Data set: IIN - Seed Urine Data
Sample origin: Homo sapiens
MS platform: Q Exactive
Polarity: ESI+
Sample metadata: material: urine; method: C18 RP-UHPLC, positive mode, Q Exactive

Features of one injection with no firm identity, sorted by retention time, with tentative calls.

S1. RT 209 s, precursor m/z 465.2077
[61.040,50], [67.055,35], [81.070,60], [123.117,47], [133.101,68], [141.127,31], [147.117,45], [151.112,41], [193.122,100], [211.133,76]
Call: Formula candidates: C19H33N2O11+, score 0.74. If right, neutral C19H32N2O11, [M+H]+. If C19H33N2O11+: assigned ions: 211.133 C12H19O3+, 193.122 C12H17O2+, 151.112 C10H15O+, 147.117 C11H15+, 141.127 C9H17O+, 133.101 C10H13+, 123.117 C9H15+, 81.070 C6H9+, 67.055 C5H7+. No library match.

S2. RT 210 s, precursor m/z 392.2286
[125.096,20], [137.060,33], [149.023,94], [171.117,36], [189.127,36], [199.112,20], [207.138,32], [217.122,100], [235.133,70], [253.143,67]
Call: By mass alone: 171.117 C13H15+, 125.096 C8H13O+. Formula: undetermined. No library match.

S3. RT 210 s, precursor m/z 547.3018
[85.028,14] = C4H5O2+, [89.060,59], [95.085,9] = C7H11+, [114.066,31], [133.086,32], [197.081,15] = C10H13O4+, [275.200,19] = C18H27O2+, [353.258,35] = C23H33N2O+, [371.270,100] = C23H35N2O2+, [547.301,26] = C29H43N2O8+ precursor
Call: Ion formula probably C29H43N2O8+.

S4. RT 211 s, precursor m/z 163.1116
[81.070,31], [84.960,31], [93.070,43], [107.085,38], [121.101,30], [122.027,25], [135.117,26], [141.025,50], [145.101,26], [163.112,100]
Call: Precursor loses H2O to 145.101, CO to 135.117, C2H2O to 121.101. By mass alone: 145.101 C11H13+, 135.117 C10H15+, 121.101 C9H13+, 107.085 C8H11+, 93.070 C7H9+, 81.070 C6H9+. Formula: undetermined. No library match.

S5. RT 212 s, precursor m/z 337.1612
[77.006,15], [81.070,22] = C6H9+, [85.029,19] = C4H5O2+, [93.070,18] = C7H9+, [95.086,15] = C7H11+, [109.101,17] = C8H13+, [126.022,15], [127.037,51] = C4H8NaO3+, [133.101,23] = C10H13+, [337.162,100] = C16H26NaO6+ precursor
Call: Ion formula probably C16H26NaO6+. This spectrum alone may not be enough to confirm it.

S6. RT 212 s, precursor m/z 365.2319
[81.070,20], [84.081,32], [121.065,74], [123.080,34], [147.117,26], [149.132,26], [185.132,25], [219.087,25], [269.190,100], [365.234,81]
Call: By mass alone: 149.132 C11H17+, 147.117 C11H15+, 123.080 C8H11O+, 121.065 C8H9O+, 84.081 C5H10N+, 81.070 C6H9+. Commonly read as 84.081 (lysine or pipecolate immonium), though other structures fit. Formula: undetermined. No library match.

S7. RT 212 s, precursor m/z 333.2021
[60.081,29] = C3H10N+, [67.055,33] = C5H7+, [68.058,14], [85.029,100] = C4H5O2+, [109.101,81] = C8H13+, [110.105,52], [111.108,20], [127.112,40] = C8H15O+, [128.115,29], [333.201,57] = C15H29N2O6+ precursor
Call: Ion formula probably C15H29N2O6+.

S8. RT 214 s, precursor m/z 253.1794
[105.070,25] = C8H9+, [109.101,32] = C8H13+, [133.065,27] = C9H9O+, [147.117,50] = C11H15+, [171.117,50] = C13H15+, [175.112,31] = C12H15O+, [189.127,38] = C13H17O+, [195.102,27] = C11H15O3+, [217.123,100], [235.133,46]
Call: Likely formula C15H24O3 ([M+H]+, ion C15H25O3+).
